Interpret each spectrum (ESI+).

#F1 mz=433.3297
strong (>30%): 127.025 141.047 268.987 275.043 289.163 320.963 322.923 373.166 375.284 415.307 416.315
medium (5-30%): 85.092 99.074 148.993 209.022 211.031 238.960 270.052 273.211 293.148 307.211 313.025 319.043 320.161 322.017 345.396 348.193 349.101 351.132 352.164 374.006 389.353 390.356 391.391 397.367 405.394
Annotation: Ion formula probably C27H45O4+. This scan alone may not settle the call. Much of the strong signal is not assigned to this ion. tR 89.0 min.

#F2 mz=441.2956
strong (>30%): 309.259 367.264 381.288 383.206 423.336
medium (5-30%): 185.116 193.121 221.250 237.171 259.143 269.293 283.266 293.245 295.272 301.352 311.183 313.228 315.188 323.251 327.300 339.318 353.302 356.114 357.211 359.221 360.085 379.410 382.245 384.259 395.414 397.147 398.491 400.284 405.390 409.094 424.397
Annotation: The ion is C26H42NaO4+. Another ion of the same compound would help confirm this. tR 89.1 min.

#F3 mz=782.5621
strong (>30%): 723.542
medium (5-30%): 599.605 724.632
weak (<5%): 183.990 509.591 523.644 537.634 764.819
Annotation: The ion is C42H82NNaO8P+. Another ion of the same compound would help confirm this. Much of the strong signal is not assigned to this ion. tR 89.1 min.

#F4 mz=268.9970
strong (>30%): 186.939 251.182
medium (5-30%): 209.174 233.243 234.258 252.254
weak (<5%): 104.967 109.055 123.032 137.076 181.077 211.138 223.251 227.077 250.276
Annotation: Likely salt cluster ion: C6H9O6Na4+. This scan alone may not settle the call. Confidence 0.95. tR 89.2 min.

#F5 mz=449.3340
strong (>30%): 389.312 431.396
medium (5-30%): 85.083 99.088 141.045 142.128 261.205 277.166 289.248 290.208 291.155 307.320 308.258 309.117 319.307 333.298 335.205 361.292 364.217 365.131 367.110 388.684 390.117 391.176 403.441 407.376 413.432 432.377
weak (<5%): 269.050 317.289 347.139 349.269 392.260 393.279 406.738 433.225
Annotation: Ion formula probably C26H45N2O4+. This scan alone may not settle the call. Much of the strong signal is not assigned to this ion. tR 89.3 min.

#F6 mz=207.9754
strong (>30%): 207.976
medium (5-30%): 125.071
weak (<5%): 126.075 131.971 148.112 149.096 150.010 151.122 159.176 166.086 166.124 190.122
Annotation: Unassigned. tR 89.3 min.

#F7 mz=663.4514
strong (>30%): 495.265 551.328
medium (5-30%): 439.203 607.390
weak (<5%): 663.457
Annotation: Tentatively Tris(2,4-di-tert-butylphenyl)phosphate, CC(C)(C)c1ccc(OP(=O)(Oc2ccc(C(C)(C)C)cc2C(C)(C)C)Oc2ccc(C(C)(C)C)cc2C(C)(C)C)c(C(C)(C)C)c1 (C42H63O4P, [M+H]+). Likely class: Organic phosphoric acids and derivatives. Confidence 0.54. tR 89.3 min.
Structure candidates for C42H63O4P [M+H]+, most likely first: Tris(2,4-di-tert-butylphenyl)phosphate, CC(C)(C)c1ccc(OP(=O)(Oc2ccc(C(C)(C)C)cc2C(C)(C)C)Oc2ccc(C(C)(C)C)cc2C(C)(C)C)c(C(C)(C)C)c1, p=0.54; tris(3,5-ditert-butylphenyl) phosphate, CC(C)(C)c1cc(OP(=O)(Oc2cc(C(C)(C)C)cc(C(C)(C)C)c2)Oc2cc(C(C)(C)C)cc(C(C)(C)C)c2)cc(C(C)(C)C)c1, p=0.04; none of these, p=0.42

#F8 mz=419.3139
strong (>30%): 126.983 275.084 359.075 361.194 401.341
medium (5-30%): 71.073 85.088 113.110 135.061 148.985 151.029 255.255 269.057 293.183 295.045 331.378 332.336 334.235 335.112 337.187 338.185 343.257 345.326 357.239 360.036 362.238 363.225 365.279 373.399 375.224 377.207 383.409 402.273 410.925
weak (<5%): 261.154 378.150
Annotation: Ion formula probably C26H43O4+. This scan alone may not settle the call. Much of the strong signal is not assigned to this ion. tR 89.6 min.

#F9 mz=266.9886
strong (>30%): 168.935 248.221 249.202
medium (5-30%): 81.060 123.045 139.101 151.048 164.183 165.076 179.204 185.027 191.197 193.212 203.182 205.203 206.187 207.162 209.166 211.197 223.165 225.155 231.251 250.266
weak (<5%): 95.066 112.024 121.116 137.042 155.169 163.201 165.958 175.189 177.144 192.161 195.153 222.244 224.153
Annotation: Reads as inorganic or metal-containing ion. This scan alone may not settle the call. Confidence 0.78. tR 89.6 min.

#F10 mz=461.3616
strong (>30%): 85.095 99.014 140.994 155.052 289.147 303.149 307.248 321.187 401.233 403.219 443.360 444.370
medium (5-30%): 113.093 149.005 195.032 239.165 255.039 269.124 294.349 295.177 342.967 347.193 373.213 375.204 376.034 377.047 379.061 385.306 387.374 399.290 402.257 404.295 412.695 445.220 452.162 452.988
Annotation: Ion formula probably C29H49O4+. This scan alone may not settle the call. Much of the strong signal is not assigned to this ion. tR 89.7 min.

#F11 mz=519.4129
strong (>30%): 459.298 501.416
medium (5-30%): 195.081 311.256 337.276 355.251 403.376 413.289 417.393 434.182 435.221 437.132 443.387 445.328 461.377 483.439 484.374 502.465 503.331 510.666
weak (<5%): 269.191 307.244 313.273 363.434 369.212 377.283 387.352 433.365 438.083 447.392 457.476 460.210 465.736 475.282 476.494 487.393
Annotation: Ion formula probably C31H55N2O4+. This scan alone may not settle the call. tR 89.7 min.

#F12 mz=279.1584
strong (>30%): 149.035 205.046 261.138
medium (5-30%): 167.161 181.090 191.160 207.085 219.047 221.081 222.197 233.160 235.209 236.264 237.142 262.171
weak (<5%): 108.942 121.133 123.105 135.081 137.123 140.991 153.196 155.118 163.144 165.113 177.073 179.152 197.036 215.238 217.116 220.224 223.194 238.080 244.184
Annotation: The ion is C16H23O4+. This scan alone may not settle the call. Much of the strong signal is not assigned to this ion. tR 89.7 min.

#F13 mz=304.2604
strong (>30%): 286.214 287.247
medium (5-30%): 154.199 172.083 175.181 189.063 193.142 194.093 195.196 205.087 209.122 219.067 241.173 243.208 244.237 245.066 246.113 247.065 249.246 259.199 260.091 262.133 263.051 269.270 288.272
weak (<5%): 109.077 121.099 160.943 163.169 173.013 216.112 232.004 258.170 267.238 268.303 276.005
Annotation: The ion is C18H35NNaO+. Another ion of the same compound would help confirm this. Much of the strong signal is not assigned to this ion. tR 89.7 min.

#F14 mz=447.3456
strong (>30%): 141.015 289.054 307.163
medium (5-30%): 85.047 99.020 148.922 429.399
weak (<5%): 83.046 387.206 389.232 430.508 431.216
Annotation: Ion formula probably C28H47O4+. This scan alone may not settle the call. Much of the strong signal is not assigned to this ion. tR 89.8 min.

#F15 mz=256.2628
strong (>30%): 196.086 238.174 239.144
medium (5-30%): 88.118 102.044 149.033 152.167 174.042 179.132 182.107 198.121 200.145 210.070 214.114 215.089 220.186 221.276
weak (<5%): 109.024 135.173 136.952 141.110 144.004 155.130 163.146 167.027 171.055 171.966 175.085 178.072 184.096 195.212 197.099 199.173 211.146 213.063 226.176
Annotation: Ion formula probably C16H34NO+. This scan alone may not settle the call. Much of the strong signal is not assigned to this ion. tR 89.8 min.

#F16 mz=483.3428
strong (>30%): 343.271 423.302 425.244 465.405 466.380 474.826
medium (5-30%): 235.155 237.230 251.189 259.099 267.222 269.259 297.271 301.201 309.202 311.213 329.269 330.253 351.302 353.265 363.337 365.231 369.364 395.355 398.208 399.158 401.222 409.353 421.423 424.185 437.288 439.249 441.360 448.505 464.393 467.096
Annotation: Ion formula probably C29H48NaO4+. This scan alone may not settle the call. tR 89.9 min.

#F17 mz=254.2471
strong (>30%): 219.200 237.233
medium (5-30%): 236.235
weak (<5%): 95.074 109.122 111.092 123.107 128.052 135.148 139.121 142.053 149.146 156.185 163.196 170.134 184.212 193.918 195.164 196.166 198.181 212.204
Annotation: The ion is C16H32NO+. This scan alone may not settle the call. Much of the strong signal is not assigned to this ion. tR 89.9 min.

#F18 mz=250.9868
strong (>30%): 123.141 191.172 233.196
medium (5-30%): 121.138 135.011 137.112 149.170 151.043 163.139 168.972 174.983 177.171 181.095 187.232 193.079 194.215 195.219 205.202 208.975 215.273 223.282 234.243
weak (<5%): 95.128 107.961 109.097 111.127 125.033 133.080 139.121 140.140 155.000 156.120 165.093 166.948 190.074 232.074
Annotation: Reads as inorganic or metal-containing ion. This scan alone may not settle the call. Confidence 0.78. tR 89.9 min.

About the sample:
Species: Homo sapiens
Acquired on: LTQ Orbitrap Velos
Preparation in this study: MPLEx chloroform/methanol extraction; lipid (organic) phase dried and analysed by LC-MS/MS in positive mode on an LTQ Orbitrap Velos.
Time: 3 hours
Method: lipidomics, positive mode
Material: Calu-3 2B4 cells
Treatment: MERS-CoV delta4b mutant infection
Data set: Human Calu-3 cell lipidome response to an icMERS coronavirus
